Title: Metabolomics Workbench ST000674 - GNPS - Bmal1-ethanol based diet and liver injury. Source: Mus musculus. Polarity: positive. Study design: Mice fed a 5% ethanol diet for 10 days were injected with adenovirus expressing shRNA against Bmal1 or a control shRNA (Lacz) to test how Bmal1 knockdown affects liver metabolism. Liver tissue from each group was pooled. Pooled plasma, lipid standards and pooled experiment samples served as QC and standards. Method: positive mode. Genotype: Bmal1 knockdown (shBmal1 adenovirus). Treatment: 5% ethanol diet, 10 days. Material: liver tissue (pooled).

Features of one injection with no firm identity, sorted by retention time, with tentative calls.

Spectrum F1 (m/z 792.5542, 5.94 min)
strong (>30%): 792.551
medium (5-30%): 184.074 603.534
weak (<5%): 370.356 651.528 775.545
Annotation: Ion formula probably C45H79NO8P+. A better scan would help confirm this.
Peaks: 792.551 C45H79NO8P+ precursor | 603.534 C39H71O4+ | 184.074 C5H15NO4P+

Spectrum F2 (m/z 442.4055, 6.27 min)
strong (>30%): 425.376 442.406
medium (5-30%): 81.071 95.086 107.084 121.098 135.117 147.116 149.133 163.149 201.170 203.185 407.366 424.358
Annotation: Ion formula probably C30H52NO+.

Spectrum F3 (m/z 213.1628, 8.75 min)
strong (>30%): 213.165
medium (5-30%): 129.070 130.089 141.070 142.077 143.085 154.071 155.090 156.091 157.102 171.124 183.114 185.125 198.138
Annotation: Ion formula probably C16H21+. A better scan would help confirm this.

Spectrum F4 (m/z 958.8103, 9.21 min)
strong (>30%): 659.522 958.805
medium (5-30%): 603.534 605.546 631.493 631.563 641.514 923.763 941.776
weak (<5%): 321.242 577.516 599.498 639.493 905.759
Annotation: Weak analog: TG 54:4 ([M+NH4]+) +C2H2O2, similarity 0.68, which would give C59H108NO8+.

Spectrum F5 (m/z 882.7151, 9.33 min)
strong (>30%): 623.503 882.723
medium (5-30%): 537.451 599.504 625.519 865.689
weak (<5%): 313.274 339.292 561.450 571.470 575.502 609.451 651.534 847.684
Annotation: Ion C55H96NO7+, likely [M+NH4]+ of C55H92O7; structure open. Likely class: Glycerolipids.
Peaks: 882.723 C55H96NO7+ precursor | 865.689 C55H93O7+ | 625.519 C41H69O4+ | 623.503 C41H67O4+ | 599.504 C39H67O4+ | 537.451 C33H61O5+

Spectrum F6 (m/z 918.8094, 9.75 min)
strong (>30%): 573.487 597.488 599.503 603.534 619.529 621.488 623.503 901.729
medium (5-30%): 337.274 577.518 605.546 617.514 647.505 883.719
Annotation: Ion formula probably C57H108NO7+.

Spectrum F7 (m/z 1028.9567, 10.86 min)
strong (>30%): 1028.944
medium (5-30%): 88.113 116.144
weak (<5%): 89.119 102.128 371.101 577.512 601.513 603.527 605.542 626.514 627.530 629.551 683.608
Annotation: Ion formula probably C66H126NO6+.
Peaks: 629.551 C41H73O4+

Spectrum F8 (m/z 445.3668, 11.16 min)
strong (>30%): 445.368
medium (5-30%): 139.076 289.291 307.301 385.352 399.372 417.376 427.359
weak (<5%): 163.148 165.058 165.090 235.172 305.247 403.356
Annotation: Precursor loses H2O to 427.359, C2H2O to 403.356. Small ions: 163.148 C12H19+, 139.076 C8H11O2+.
